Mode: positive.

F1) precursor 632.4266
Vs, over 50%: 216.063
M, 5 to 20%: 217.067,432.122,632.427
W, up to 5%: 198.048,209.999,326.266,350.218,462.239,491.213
Tentative formulas, best first: C33H63NO8P+ 0.11. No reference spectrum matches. It comes off at 605 s.

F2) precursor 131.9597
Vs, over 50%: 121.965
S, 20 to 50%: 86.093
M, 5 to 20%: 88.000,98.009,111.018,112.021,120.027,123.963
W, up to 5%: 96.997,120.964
Reads as inorganic or metal-containing ion. A better scan would help confirm this. Confidence 0.76. It comes off at 796 s.

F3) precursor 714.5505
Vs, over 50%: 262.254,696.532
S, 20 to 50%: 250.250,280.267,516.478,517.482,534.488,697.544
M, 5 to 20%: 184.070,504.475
Likely the lipid HexCer 34:2;O3 (C40H75NO9, [M+H]+). Confidence 0.75. It comes off at 720 s.
Fragment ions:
- 262.254: C18H32N+
- 504.475: C33H62NO2+
- 516.478: C34H62NO2+
- 534.488: C34H64NO3+

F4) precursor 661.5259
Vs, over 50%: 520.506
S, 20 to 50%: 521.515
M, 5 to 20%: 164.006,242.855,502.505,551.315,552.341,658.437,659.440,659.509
Ion C36H74N2O6P+, likely [M+H]+ of C36H73N2O6P; structure open. Class: Organic phosphoric acids and derivatives. Confidence 0.75. It comes off at 726 s.
Fragment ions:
- 520.506: C34H66NO2+

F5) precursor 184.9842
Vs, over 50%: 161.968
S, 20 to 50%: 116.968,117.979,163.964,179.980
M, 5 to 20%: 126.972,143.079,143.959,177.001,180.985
Reads as inorganic or metal-containing ion. Confidence 0.80. It comes off at 670 s.

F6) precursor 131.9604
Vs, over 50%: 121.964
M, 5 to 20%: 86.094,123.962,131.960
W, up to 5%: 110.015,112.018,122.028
Reads as inorganic or metal-containing ion. A better scan would help confirm this. Confidence 0.72. It comes off at 856 s.

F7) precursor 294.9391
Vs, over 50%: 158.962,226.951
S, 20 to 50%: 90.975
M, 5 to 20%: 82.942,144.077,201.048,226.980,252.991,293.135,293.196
Likely salt cluster ion: C4O4F6Na3+. Confidence 0.97. It comes off at 849 s.

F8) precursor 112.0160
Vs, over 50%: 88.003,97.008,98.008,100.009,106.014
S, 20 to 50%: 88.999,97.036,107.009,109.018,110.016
Tentative composition CH7NO3P+. A better scan would help confirm this. Much of the strong signal is not assigned to this ion. It comes off at 761 s.

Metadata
Organism: Mus musculus
Mass spectrometer: maXis
Preparation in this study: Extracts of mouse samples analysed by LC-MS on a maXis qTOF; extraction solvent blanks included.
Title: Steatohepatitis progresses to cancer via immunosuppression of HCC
